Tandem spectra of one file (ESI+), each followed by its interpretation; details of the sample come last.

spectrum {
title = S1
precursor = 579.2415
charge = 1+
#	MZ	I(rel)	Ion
1	207.063	564	C9H12NaO4+
2	211.094	1800	C9H16NaO4+
3	391.136	3203	C18H24NaO8+
4	395.132	272
5	395.168	8124	C18H28NaO8+
6	579.242	9999	precursor
}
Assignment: C27H40NaO12+; most likely C27H40O12 as [M+Na]+. No structure assigned. It comes off at 2.9 min.

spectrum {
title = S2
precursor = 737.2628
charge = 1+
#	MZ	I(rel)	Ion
1	77.939	478
2	207.062	748	C9H12NaO4+
3	333.767	459
4	344.659	508
5	369.116	5068	C15H22NaO9+
6	391.136	4272	C18H24NaO8+
7	422.491	487
8	473.978	564
9	553.189	9999	C24H34NaO13+
10	737.263	6679	precursor
}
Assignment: C33H46NaO17+; most likely C33H46O17 as [M+Na]+. No structure assigned. It comes off at 2.9 min.

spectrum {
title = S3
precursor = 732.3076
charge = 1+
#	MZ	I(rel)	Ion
1	93.070	770	C7H9+
2	121.065	2450	C8H9O+
3	131.049	3491	C9H7O+
4	149.060	9999	C9H9O2+
5	167.070	4350	C9H11O3+
6	191.056	822	C7H11O6+
7	297.111	890
8	311.112	973	C15H19O7+
9	337.712	636
10	337.747	897
}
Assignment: C33H50NO17+; most likely C33H46O17 as [M+NH4]+. No structure assigned. It comes off at 2.9 min.

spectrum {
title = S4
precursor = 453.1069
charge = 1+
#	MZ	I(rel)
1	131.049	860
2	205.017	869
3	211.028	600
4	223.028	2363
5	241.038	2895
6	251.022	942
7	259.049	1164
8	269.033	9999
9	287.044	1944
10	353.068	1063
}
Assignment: Tentative formulas, best first: C17H25O12S+ 0.58. Under C17H25O12S+: main product ions: 353.068 C16H17O7S+, 287.044 C8H15O9S+, 269.033 C8H13O8S+, 259.049 C7H15O8S+, 251.022 C8H11O7S+, 241.038 C7H13O7S+, 223.028 C7H11O6S+, 211.028 C6H11O6S+, 205.017 C7H9O5S+, 131.049 C9H7O+. It comes off at 2.9 min.

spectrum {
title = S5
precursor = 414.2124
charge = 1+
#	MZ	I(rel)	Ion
1	93.070	795	C7H9+
2	121.065	2190	C8H9O+
3	123.044	1190	C7H7O2+
4	131.048	394
5	149.060	9999	C9H9O2+
6	167.070	5961	C9H11O3+
7	203.909	347
8	212.128	947	C11H18NO3+
9	218.810	373
}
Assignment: Best ion formula, uncertain: C20H32NO8+. It comes off at 2.9 min.

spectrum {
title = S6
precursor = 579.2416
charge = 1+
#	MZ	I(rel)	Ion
1	154.828	182
2	207.063	502	C9H12NaO4+
3	211.094	2053	C9H16NaO4+
4	267.881	175
5	325.339	186
6	391.136	3103	C18H24NaO8+
7	395.168	8324	C18H28NaO8+
8	579.242	9999	precursor
}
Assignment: C27H40NaO12+; most likely C27H40O12 as [M+Na]+. No structure assigned. It comes off at 2.9 min.

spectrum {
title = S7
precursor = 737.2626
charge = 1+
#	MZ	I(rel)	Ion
1	75.023	427
2	207.064	700	C9H12NaO4+
3	261.297	467
4	369.116	3928	C15H22NaO9+
5	391.137	4013	C18H24NaO8+
6	553.189	9999	C24H34NaO13+
7	737.263	8149	precursor
}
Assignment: C33H46NaO17+; most likely C33H46O17 as [M+Na]+. No structure assigned. It comes off at 2.9 min.

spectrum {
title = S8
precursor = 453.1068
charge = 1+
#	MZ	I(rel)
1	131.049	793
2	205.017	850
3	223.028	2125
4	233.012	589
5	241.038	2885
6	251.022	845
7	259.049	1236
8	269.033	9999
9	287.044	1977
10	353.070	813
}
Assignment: Tentative formulas, best first: C17H25O12S+ 0.58. Under C17H25O12S+: assigned ions: 353.070 C16H17O7S+, 287.044 C8H15O9S+, 269.033 C8H13O8S+, 259.049 C7H15O8S+, 251.022 C8H11O7S+, 241.038 C7H13O7S+, 233.012 C8H9O6S+, 223.028 C7H11O6S+, 205.017 C7H9O5S+, 131.049 C9H7O+. It comes off at 2.9 min.

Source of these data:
Sample origin: Aucuba japonica
Instrument: Orbitrap Fusion
Material: leaf
Setting: botanical garden, adult live plants
Dataset: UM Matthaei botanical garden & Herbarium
